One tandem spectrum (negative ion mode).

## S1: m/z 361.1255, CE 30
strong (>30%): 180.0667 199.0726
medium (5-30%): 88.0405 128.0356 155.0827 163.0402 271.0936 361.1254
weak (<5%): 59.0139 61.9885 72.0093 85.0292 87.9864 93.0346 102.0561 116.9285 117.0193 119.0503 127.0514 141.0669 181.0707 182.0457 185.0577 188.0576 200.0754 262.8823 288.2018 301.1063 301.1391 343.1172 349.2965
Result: Mass differences fit C6H10O5 to 199.0726. Assigned ions: 199.0726 C8H11N2O4-, 180.0667 C9H10NO3-. Best ion formula, uncertain: C14H21N2O9-. The spectrum may be mixed. Retention 1.3 min.
Candidates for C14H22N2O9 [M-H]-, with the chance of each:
- Imidazole-derived cellobiose, OCC1OC(OC2C(O)C(O)c3nccn3C2CO)C(O)C(O)C1O 0.10
- other 0.90

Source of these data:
Mass spectrometer: Thermo Scientific Q Exactive Plus
